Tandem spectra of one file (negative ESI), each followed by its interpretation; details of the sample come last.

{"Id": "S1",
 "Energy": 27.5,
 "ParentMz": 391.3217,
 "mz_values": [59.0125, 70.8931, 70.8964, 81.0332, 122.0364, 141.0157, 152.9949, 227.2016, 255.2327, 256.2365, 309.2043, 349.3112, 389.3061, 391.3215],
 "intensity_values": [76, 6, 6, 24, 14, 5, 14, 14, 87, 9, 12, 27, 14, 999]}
Ion formula probably C25H43O3-.

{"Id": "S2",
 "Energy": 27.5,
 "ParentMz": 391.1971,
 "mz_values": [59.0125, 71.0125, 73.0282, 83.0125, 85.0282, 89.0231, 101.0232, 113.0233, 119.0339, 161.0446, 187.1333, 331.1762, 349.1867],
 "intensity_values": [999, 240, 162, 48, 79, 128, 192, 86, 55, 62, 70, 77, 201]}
Ion formula probably C18H31O9-. This spectrum alone may not be enough to confirm it.

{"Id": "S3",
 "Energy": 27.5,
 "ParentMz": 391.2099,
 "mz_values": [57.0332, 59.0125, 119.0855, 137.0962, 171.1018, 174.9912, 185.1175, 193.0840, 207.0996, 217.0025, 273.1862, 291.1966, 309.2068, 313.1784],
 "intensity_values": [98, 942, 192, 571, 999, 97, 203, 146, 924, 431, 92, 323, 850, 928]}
Unknown.

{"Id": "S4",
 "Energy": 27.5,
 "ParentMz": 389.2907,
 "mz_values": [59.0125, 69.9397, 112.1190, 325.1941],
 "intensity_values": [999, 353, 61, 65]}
Ion formula probably C21H41O6-.

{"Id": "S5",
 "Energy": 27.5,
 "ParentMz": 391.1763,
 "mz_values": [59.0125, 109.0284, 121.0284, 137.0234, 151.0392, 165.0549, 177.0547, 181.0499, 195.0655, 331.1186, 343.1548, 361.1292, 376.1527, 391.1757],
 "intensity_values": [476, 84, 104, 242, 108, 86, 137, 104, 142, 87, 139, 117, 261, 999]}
No confident match or formula.

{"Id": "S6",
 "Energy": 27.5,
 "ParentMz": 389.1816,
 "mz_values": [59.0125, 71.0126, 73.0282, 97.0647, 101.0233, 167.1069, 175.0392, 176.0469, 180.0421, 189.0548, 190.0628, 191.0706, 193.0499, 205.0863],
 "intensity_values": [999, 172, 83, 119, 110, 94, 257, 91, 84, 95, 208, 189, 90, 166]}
Likely formula C18H30O9 ([M-H]-, ion C18H29O9-).

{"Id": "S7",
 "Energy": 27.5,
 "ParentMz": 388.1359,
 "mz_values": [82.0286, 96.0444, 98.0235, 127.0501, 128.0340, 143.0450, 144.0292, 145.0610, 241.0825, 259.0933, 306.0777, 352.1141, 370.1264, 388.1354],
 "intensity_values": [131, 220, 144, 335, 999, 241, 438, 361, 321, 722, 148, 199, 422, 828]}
Neutral losses: H2O to 370.1264, 2 H2O to 352.1141, C5H7NO3 to 259.0933.

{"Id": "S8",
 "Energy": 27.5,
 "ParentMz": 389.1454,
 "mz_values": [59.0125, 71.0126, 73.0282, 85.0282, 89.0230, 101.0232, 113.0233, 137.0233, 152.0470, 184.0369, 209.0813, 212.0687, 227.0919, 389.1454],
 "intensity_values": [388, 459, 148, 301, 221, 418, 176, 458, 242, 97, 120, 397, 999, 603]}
Neutral losses: C6H10O5 to 227.0919, C6H12O6 to 209.0813. Fragments with one fitting formula: 152.0470 C6H6N3O2-.

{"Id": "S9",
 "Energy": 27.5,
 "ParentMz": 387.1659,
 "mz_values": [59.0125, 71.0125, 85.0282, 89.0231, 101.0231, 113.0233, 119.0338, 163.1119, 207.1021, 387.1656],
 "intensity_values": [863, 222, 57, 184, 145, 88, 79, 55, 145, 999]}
Ion formula probably C18H27O9-. This spectrum alone may not be enough to confirm it.

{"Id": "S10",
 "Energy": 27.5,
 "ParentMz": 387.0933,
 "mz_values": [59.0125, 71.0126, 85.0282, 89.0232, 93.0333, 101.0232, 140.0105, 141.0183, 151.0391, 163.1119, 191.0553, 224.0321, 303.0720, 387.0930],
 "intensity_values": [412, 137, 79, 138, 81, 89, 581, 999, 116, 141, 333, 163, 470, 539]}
Likely formula C16H20O11 ([M-H]-, ion C16H19O11-).

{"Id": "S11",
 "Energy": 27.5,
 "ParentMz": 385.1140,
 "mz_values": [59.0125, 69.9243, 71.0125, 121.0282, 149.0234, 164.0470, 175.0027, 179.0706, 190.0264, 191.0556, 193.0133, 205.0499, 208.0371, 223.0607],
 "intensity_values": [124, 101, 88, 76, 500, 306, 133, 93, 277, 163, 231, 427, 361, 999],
 "label": ["", "", "", "", "", "", "", "C10H11O3-", "C10H6O4-•", "C7H11O6-", "", "C11H9O4-", "C10H8O5-•", "C11H11O5-"]}
Ion formula probably C17H21O10-. This spectrum alone may not be enough to confirm it. Estimated probability 0.68.

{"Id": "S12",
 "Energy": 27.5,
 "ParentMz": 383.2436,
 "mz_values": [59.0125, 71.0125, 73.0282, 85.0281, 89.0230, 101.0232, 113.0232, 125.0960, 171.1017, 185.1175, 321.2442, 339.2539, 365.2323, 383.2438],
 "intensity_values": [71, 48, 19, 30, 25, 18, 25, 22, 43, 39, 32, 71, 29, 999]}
Ion formula probably C21H35O6-. This spectrum alone may not be enough to confirm it.

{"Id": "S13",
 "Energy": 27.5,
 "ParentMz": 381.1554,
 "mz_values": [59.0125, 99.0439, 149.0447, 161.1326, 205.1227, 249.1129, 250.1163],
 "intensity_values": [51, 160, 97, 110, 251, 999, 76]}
Neutral losses: C5H8O4 to 249.1129, C6H8O6 to 205.1227.

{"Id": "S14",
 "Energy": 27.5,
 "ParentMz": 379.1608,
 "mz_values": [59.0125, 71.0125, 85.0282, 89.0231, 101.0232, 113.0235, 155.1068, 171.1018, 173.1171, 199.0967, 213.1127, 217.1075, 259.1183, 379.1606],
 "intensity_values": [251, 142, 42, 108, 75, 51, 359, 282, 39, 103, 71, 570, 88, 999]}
Ion formula probably C16H27O10-. This spectrum alone may not be enough to confirm it.

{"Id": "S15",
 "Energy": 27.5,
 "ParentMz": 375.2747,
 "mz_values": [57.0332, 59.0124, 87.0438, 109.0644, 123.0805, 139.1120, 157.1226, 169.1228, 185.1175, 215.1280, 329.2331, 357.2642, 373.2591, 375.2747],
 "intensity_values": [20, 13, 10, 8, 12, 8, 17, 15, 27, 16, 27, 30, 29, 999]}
Tentative formulas, best first: C20H39O6- (score 0.94, explains 30%). Top candidate: [M-H]- of C20H40O6. Under C20H39O6-: fragment formulas: 357.2642 C20H37O5-, 329.2331 C18H33O5-, 185.1175 C10H17O3-, 169.1228 C10H17O2-, 157.1226 C9H17O2-, 139.1120 C9H15O-. Neutral losses: H2O to 357.2642, C2H6O to 329.2331.

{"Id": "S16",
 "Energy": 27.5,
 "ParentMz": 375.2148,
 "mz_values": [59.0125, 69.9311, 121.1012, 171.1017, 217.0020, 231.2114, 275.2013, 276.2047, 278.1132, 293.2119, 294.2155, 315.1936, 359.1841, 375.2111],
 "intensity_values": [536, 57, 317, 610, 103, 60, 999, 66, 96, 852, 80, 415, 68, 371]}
Neutral losses: C2H4O2 to 315.1936.

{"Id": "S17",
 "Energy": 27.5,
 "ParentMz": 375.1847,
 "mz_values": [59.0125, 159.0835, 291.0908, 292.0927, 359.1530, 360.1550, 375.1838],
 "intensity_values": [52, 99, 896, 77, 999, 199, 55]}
Tentative formulas, best first: C18H31O6S- (score 0.20, explains 45%).

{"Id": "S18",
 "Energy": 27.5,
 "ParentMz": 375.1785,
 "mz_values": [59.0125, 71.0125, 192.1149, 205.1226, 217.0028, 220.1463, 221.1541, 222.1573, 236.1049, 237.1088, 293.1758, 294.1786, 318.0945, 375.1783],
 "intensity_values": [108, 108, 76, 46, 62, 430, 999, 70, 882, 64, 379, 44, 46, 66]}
Not annotated.

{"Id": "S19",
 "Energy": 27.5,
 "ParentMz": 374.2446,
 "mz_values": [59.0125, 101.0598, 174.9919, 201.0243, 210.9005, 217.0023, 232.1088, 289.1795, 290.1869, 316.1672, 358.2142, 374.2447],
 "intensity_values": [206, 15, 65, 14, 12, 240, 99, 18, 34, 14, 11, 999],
 "label": ["", "", "", "", "", "", "C12H14N3O2-", "", "C16H24N3O2- (C5H8O lost)", "C17H22N3O3- (C4H10 lost)", "C20H28N3O3- (CH4 lost)", "C21H32N3O3- (precursor)"]}
Likely formula C21H33N3O3 ([M-H]-, ion C21H32N3O3-). Estimated probability 0.76.
Candidates for C21H33N3O3 [M-H]-, with the chance of each: CC(C)(C)C(=O)Nc1cc(NC(=O)C(C)(C)C)cc(NC(=O)C(C)(C)C)c1: 47% | CC(C)(C)C(=O)Nc1ccc(NC(=O)C(C)(C)C)c(NC(=O)C(C)(C)C)c1: 4% | N-[3,5-bis(2-methylbutanoylamino)phenyl]-2-methylbutanamide, CCC(C)C(=O)Nc1cc(NC(=O)C(C)CC)cc(NC(=O)C(C)CC)c1: 4% | other: 45%

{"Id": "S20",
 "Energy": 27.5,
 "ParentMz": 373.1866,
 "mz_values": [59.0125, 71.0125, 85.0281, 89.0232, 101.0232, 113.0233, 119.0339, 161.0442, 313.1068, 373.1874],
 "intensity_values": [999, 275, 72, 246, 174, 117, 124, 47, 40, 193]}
Ion formula probably C18H29O8-. This spectrum alone may not be enough to confirm it.

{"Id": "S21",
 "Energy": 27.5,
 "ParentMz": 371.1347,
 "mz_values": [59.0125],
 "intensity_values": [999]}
Likely formula C17H24O9 ([M-H]-, ion C17H23O9-).

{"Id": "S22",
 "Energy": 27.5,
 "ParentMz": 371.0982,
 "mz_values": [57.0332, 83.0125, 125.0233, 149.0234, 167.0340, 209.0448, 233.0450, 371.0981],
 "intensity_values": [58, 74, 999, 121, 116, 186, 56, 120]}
Likely formula C16H20O10 ([M-H]-, ion C16H19O10-).

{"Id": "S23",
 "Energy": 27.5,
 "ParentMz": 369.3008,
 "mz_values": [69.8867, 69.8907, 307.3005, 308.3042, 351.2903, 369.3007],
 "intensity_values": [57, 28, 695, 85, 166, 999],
 "label": ["", "", "C21H39O- (CH2O3 lost)", "", "C22H39O3- (H2O lost)", "C22H41O4- (precursor)"]}
[M-H]- of C22H42O4; probably Docosanedioate, O=C(O)CCCCCCCCCCCCCCCCCCCCC(=O)O or a near isomer. Class: Fatty Acyls. Estimated probability 0.74.
Candidates for C22H42O4 [M-H]-, with the chance of each: Docosanedioate, O=C(O)CCCCCCCCCCCCCCCCCCCCC(=O)O: 74% | other: 26%

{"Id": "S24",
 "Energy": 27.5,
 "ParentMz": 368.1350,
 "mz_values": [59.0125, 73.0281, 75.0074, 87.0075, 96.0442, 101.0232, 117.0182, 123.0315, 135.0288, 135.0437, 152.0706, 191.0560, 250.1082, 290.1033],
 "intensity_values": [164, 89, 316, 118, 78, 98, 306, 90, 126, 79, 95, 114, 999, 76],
 "label": ["", "", "", "", "", "", "", "", "", "", "", "C7H11O6-", "C13H16NO4-", "C15H16NO5- (C2H6O3 lost)"]}
Ion formula probably C17H22NO8-. Estimated probability 0.53.

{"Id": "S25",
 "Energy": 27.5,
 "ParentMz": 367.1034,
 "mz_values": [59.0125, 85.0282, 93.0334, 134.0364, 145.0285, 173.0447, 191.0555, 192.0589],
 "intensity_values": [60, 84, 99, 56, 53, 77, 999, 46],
 "label": ["", "", "", "", "", "", "C7H11O6-", ""]}
[M-H]- of C17H20O9; a weak lead is 3-O-Feruloylquinic acid, COc1cc(C=CC(=O)OC2CC(O)(C(=O)O)CC(O)C2O)ccc1O or something close to it. This spectrum alone may not be enough to confirm it. Estimated probability 0.51.
Candidates for C17H20O9 [M-H]-, with the chance of each: 3-O-Feruloylquinic acid, COc1cc(C=CC(=O)OC2CC(O)(C(=O)O)CC(O)C2O)ccc1O: 24% | 4-Feruloylquinic acid, COc1cc(C=CC(=O)OC2C(O)CC(O)(C(=O)O)CC2O)ccc1O: 16% | COc1ccc(C=CC(=O)OC2C(O)CC(O)(C(=O)O)CC2O)cc1O: 8% | COc1ccc(C=CC(=O)OC2CC(O)(C(=O)O)CC(O)C2O)cc1O: 6% | Methyl chlorogenate, COC(=O)C1(O)CC(O)C(O)C(OC(=O)C=Cc2ccc(O)c(O)c2)C1: 5% | other: 41%

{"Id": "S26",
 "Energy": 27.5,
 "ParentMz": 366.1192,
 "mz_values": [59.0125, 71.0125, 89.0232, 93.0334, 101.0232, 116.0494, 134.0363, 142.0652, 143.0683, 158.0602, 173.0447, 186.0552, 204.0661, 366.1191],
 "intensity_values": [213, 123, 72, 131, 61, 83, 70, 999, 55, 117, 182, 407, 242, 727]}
Neutral losses: C6H10O5 to 204.0661, C6H12O6 to 186.0552.

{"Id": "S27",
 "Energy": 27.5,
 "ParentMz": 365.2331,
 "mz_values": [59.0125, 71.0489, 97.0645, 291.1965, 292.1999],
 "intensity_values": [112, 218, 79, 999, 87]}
Tentative formulas, best first: C21H33O5- (score 0.73, explains 39%). Top candidate: [M-H]- of C21H34O5.

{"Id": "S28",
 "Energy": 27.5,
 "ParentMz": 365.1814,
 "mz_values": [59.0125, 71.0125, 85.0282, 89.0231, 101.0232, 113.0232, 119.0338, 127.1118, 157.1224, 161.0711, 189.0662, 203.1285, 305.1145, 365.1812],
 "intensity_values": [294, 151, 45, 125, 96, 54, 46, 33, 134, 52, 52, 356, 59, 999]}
Neutral losses: C6H10O5 to 203.1285.

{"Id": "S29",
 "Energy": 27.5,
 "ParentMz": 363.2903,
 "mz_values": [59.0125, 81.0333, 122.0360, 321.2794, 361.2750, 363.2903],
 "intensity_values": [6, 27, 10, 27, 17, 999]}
Likely formula C23H40O3 ([M-H]-, ion C23H39O3-).

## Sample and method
Organism listed for the study: Hemerocallis fulva
Instrument: Q Exactive
Study: Reference metabolome of Hemerocallis fulva, several tissues, redundant spectra removed
